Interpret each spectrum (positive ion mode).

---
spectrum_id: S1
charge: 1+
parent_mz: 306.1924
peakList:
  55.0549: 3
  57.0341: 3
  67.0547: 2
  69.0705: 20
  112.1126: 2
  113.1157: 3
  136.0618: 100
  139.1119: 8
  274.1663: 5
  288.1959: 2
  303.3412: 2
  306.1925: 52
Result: Ranked ion formulas (unconfirmed): C15H24N5O2+, score 0.70. If right, neutral C15H23N5O2, [M+H]+. Assuming C15H24N5O2+: main product ions: 274.1663 C14H20N5O+, 139.1119 C9H15O+, 136.0618 C5H6N5+, 69.0705 C5H9+. RT 2.1 min.

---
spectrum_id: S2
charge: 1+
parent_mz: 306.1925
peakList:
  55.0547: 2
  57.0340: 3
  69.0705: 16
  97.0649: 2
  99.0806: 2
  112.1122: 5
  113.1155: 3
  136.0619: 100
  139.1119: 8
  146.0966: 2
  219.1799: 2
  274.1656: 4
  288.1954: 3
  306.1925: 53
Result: Ranked ion formulas (unconfirmed): C15H24N5O2+, score 0.32. Low-mass fragments fit 139.1119 C9H15O+, 136.0619 C5H6N5+, 69.0705 C5H9+. RT 2.2 min.

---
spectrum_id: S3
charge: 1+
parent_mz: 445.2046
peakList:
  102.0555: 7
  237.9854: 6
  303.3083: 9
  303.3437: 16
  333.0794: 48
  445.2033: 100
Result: Tentatively 1-Octen-3-yl primeveroside, C=CC(CCCCC)OC1OC(COC2OCC(O)C(O)C2O)C(O)C(O)C1O or a related isomer (C19H34O10, [M+Na]+). RT 2.3 min.
Structure candidates for C19H34O10 [M+Na]+, most likely first: 1-Octen-3-yl primeveroside, C=CC(CCCCC)OC1OC(COC2OCC(O)C(O)C2O)C(O)C(O)C1O: 0.29; not listed: 0.71
Peak assignments: 333.0794 = C11H18NaO10+; 445.2033 = C19H34NaO10+ (precursor)

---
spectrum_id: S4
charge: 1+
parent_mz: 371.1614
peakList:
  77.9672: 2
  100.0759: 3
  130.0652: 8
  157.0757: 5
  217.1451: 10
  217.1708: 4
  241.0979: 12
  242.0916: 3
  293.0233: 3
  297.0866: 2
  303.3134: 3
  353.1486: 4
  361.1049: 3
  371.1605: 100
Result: Tentative composition C21H19N6O+. A better scan would help confirm this. RT 2.3 min.

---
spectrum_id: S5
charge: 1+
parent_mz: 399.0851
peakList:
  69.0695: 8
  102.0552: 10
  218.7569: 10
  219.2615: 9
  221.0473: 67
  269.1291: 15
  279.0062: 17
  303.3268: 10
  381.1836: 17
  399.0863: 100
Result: Tentative composition C16H22Cl2N2NaO4+. A better scan would help confirm this. RT 2.4 min.
Peak assignments: 69.0695 = C5H9+; 102.0552 = C4H8NO2+; 279.0062 = C11H10Cl2N2NaO+; 399.0863 = C16H22Cl2N2NaO4+ (precursor)

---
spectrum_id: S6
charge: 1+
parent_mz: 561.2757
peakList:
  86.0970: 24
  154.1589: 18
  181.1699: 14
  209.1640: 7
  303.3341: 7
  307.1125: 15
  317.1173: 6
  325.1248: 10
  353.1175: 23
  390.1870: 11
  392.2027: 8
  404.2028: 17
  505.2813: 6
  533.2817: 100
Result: Neutral losses: CO to 533.2817. Low-mass fragments fit 154.1589 C10H20N+, 86.0970 C5H12N+. RT 2.5 min.

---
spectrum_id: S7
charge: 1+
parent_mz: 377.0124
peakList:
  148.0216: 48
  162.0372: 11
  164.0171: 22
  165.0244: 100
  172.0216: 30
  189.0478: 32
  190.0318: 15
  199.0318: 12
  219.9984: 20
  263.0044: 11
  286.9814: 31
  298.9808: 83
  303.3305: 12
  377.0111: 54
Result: Tentative composition C14H15Cl2N2O4S+. RT 2.6 min.
Peak assignments: 148.0216 = C8H6NS+; 162.0372 = C9H8NS+; 164.0171 = C8H6NOS+; 172.0216 = C10H6NS+; 199.0318 = C13H8Cl+; 219.9984 = C11H7ClNS+; 263.0044 = C12H8ClN2OS+; 286.9814 = C11H9Cl2N2OS+ loss of C3H6O3; 298.9808 = C12H9Cl2N2OS+ loss of C2H6O3; 377.0111 = C14H15Cl2N2O4S+ (precursor)

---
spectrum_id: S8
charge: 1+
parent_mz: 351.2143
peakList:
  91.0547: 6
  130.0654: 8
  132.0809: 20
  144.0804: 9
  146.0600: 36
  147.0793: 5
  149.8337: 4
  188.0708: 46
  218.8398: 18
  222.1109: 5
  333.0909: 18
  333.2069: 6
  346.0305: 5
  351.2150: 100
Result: Low-mass fragments fit 146.0600 C9H8NO+, 132.0809 C9H10N+, 130.0654 C9H8N+, 91.0547 C7H7+. RT 2.6 min.

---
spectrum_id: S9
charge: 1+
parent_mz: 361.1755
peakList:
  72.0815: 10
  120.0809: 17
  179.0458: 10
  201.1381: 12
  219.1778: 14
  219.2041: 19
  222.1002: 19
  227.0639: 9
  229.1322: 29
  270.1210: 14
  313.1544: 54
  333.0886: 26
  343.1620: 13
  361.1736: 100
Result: Low-mass fragments fit 120.0809 C8H10N+. RT 2.7 min.

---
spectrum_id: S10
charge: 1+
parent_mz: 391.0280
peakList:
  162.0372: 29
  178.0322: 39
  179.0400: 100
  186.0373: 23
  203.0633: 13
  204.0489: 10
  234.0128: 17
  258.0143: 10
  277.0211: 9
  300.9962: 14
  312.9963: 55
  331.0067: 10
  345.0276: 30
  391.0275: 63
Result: Ranked ion formulas (unconfirmed): C15H17Cl2N2O4S+, score 0.11. Neutral losses: C2H4O2 to 331.0067. RT 2.9 min.

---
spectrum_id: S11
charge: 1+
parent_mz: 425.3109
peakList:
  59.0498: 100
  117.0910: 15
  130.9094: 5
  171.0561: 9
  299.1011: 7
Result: Likely PPG (7), CC(O)COC(C)COC(C)COC(C)COC(C)COC(C)COC(C)CO (C21H44O8, [M+H]+). Class: Organooxygen compounds. RT 2.9 min.
Structure candidates for C21H44O8 [M+H]+, most likely first: PPG (7), CC(O)COC(C)COC(C)COC(C)COC(C)COC(C)COC(C)CO: 0.85; CC(O)COCC(C)OCC(C)OCC(C)OCC(C)OCC(C)OCC(C)O: 0.04; not listed: 0.11
Peak assignments: 59.0498 = C3H7O+; 117.0910 = C6H13O2+

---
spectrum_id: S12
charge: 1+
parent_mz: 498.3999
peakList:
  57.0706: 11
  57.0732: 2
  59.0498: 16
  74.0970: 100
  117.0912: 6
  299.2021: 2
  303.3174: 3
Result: Low-mass fragments fit 117.0912 C6H13O2+, 74.0970 C4H12N+. RT 3.1 min.

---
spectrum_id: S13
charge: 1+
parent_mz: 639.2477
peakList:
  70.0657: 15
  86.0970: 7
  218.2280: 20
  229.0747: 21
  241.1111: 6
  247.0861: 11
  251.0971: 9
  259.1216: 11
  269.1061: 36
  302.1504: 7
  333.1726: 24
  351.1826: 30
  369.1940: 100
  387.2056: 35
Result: Low-mass fragments fit 86.0970 C5H12N+, 70.0657 C4H8N+. RT 3.1 min.

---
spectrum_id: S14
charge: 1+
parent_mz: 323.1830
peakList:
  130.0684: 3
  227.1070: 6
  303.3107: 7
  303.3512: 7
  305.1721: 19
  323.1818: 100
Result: Tentative composition C16H28NaO5+. A better scan would help confirm this. RT 3.1 min.

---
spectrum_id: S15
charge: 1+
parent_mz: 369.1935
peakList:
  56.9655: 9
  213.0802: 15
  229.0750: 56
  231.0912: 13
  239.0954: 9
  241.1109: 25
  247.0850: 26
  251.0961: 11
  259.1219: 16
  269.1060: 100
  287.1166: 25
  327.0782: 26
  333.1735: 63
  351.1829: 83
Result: Neutral losses: H2O to 351.1829, 2 H2O to 333.1735. RT 3.3 min.

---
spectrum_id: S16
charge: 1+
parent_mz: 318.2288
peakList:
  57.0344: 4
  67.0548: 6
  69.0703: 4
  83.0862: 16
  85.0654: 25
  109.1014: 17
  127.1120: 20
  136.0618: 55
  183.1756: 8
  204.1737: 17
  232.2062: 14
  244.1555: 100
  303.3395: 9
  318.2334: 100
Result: Ranked ion formulas (unconfirmed): C17H28N5O+, score 0.73. If right, neutral C17H27N5O, [M+H]+. Assuming C17H28N5O+: main product ions: 244.1555 C13H18N5+, 183.1756 C12H23O+, 136.0618 C5H6N5+, 127.1120 C8H15O+, 109.1014 C8H13+, 85.0654 C5H9O+, 83.0862 C6H11+, 69.0703 C5H9+, 67.0548 C5H7+, 57.0344 C3H5O+. RT 3.4 min.

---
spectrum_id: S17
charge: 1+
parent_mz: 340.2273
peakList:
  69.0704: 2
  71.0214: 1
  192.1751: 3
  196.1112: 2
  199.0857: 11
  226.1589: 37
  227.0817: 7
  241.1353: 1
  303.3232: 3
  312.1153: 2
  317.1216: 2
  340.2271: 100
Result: Tentative composition C22H30NO2+. RT 3.5 min.
Structure candidates for C22H29NO2 [M+H]+, most likely first: CC(C)(C)c1ccc(CCCNC(Cc2ccccc2)C(=O)O)cc1: 0.18; not listed: 0.82
Peak assignments: 69.0704 = C5H9+; 192.1751 = C13H22N+; 226.1589 = C16H20N+; 340.2271 = C22H30NO2+ (precursor)

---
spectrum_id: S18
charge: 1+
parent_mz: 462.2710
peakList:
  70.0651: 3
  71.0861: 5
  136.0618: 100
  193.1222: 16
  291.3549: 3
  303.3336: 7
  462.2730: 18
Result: Ranked ion formulas (unconfirmed): C23H36N5O5+, score 0.17. Low-mass fragments fit 136.0618 C5H6N5+. RT 3.5 min.

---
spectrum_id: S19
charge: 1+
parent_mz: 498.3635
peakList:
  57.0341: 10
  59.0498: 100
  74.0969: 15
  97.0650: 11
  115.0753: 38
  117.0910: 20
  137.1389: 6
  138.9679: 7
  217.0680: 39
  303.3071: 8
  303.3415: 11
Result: Likely formula C24H48O9 ([M+NH4]+, ion C24H52NO9+). Class: Organooxygen compounds. RT 3.6 min.
Peak assignments: 57.0341 = C3H5O+; 59.0498 = C3H7O+; 97.0650 = C6H9O+; 115.0753 = C6H11O2+; 117.0910 = C6H13O2+

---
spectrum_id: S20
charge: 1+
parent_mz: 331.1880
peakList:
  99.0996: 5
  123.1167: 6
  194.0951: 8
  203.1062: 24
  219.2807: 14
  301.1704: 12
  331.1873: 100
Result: Likely formula C18H28O4 ([M+Na]+, ion C18H28NaO4+). RT 3.7 min.
Peak assignments: 123.1167 = C9H15+; 194.0951 = C11H14O3+•; 203.1062 = C13H15O2+; 331.1873 = C18H28NaO4+ (precursor)

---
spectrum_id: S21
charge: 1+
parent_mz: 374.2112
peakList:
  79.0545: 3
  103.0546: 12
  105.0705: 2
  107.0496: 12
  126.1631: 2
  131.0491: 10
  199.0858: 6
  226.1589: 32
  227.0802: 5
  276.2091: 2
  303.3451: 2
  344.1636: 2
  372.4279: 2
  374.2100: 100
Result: Ranked ion formulas (unconfirmed): C25H28NO2+, score 0.86. Assuming C25H28NO2+: fragment formulas: 226.1589 C16H20N+, 131.0491 C9H7O+, 107.0496 C7H7O+, 105.0705 C8H9+, 103.0546 C8H7+, 79.0545 C6H7+. RT 3.7 min.

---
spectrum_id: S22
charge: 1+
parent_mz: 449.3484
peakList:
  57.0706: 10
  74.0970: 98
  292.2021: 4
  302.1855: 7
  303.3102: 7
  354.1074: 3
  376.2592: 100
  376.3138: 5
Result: Ranked ion formulas (unconfirmed): C25H45N4O3+, score 0.57. If right, neutral C25H44N4O3, [M+H]+. Assuming C25H45N4O3+: main product ions: 376.2592 C21H34N3O3+, 292.2021 C16H26N3O2+, 74.0970 C4H12N+, 57.0706 C4H9+. RT 3.7 min.

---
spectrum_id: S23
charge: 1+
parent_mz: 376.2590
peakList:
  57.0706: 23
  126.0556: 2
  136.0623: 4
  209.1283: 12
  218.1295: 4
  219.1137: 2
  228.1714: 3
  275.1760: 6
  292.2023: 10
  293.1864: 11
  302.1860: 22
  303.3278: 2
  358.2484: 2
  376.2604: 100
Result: Likely CC(C)(C)C(=O)Nc1cc(NC(=O)C(C)(C)C)cc(NC(=O)C(C)(C)C)c1 (C21H33N3O3, [M+H]+). Class: Benzene and substituted derivatives. RT 3.8 min.
Structure candidates for C21H33N3O3 [M+H]+, most likely first: CC(C)(C)C(=O)Nc1cc(NC(=O)C(C)(C)C)cc(NC(=O)C(C)(C)C)c1: 0.73; not listed: 0.27
Peak assignments: 57.0706 = C4H9+; 126.0556 = C6H8NO2+; 209.1283 = C11H17N2O2+; 218.1295 = C12H16N3O+; 219.1137 = C12H15N2O2+; 228.1714 = C11H22N3O2+; 275.1760 = C16H23N2O2+; 292.2023 = C16H26N3O2+ loss of C5H8O; 293.1864 = C16H25N2O3+ loss of C5H9N; 302.1860 = C17H24N3O2+ loss of C4H10O; 376.2604 = C21H34N3O3+ (precursor)

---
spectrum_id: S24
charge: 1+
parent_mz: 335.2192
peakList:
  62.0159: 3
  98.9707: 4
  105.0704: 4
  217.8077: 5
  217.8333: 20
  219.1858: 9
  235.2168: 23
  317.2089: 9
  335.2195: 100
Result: Tentative composition C18H32NaO4+. A better scan would help confirm this. RT 3.8 min.

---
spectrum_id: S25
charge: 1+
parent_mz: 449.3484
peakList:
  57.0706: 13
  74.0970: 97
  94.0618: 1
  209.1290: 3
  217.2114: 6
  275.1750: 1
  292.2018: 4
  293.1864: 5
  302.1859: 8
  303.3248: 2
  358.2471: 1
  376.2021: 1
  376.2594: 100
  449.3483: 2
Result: Ranked ion formulas (unconfirmed): C25H45N4O3+, score 0.55. If right, neutral C25H44N4O3, [M+H]+. Assuming C25H45N4O3+: fragments: 376.2594 C21H34N3O3+, 293.1864 C16H25N2O3+, 292.2018 C16H26N3O2+, 74.0970 C4H12N+, 57.0706 C4H9+. RT 3.8 min.

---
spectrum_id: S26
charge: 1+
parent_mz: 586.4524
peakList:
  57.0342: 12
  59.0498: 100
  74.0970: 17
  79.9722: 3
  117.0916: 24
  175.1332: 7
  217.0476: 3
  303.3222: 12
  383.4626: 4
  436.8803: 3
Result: Likely formula C29H60O10 ([M+NH4]+, ion C29H64NO10+). Class: Organooxygen compounds. RT 3.8 min.
Structure candidates for C29H60O10 [M+NH4]+, most likely first: CCOC(C)COC(C)COC(C)COC(C)COC(C)COC(C)COC(C)COC(C)COC(C)CO: 0.24; CCOCC(C)OCC(C)OCC(C)OCC(C)OCC(C)OCC(C)OCC(C)OCC(C)OCC(C)O: 0.07; not listed: 0.69
Peak assignments: 57.0342 = C3H5O+; 59.0498 = C3H7O+; 117.0916 = C6H13O2+; 175.1332 = C9H19O3+

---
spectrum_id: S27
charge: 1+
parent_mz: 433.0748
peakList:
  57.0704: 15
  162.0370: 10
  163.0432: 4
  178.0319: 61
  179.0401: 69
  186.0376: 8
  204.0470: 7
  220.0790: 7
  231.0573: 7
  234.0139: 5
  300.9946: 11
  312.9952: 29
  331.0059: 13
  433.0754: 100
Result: Tentative composition C18H23Cl2N2O4S+. RT 3.9 min.
Peak assignments: 57.0704 = C4H9+; 162.0370 = C9H8NS+; 178.0319 = C9H8NOS+; 186.0376 = C11H8NS+; 220.0790 = C12H14NOS+; 234.0139 = C12H9ClNS+; 312.9952 = C10H13Cl2NO4S+•; 433.0754 = C18H23Cl2N2O4S+ (precursor)

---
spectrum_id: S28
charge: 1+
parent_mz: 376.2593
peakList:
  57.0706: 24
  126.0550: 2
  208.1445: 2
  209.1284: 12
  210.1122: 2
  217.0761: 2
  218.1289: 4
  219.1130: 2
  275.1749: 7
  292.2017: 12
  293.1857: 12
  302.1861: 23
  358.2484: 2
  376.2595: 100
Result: Likely CC(C)(C)C(=O)Nc1cc(NC(=O)C(C)(C)C)cc(NC(=O)C(C)(C)C)c1 (C21H33N3O3, [M+H]+). Class: Benzene and substituted derivatives. RT 3.9 min.
Structure candidates for C21H33N3O3 [M+H]+, most likely first: CC(C)(C)C(=O)Nc1cc(NC(=O)C(C)(C)C)cc(NC(=O)C(C)(C)C)c1: 0.75; not listed: 0.25
Peak assignments: 57.0706 = C4H9+; 126.0550 = C6H8NO2+; 208.1445 = C11H18N3O+; 209.1284 = C11H17N2O2+; 210.1122 = C11H16NO3+; 218.1289 = C12H16N3O+; 219.1130 = C12H15N2O2+; 292.2017 = C16H26N3O2+ loss of C5H8O; 293.1857 = C16H25N2O3+ loss of C5H9N; 302.1861 = C17H24N3O2+ loss of C4H10O; 376.2595 = C21H34N3O3+ (precursor)

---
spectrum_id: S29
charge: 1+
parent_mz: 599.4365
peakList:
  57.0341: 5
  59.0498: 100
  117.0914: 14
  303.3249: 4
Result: [M+H]+ of C30H62O11; probably PPG (10), CC(O)COC(C)COC(C)COC(C)COC(C)COC(C)COC(C)COC(C)COC(C)COC(C)CO or a near isomer. RT 3.9 min.
Structure candidates for C30H62O11 [M+H]+, most likely first: PPG (10), CC(O)COC(C)COC(C)COC(C)COC(C)COC(C)COC(C)COC(C)COC(C)COC(C)CO: 0.45; CC(O)COC(C)COC(C)COC(C)COC(C)COCC(C)OCC(C)OCC(C)OCC(C)OCC(C)O: 0.11; not listed: 0.44
Peak assignments: 57.0341 = C3H5O+; 59.0498 = C3H7O+; 117.0914 = C6H13O2+

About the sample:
Organism or sample type: Staphylococcus
Acquired on: Q Exactive HF
Study design: Butanol-extracted peptides from bacterial culture supernatants of Staphylococcus were analysed by non-targeted LC-MS/MS. The design includes heterologous expression of an antimicrobial peptide gene cluster and knockouts of individual cluster genes, plus cultures in different media.
Preparation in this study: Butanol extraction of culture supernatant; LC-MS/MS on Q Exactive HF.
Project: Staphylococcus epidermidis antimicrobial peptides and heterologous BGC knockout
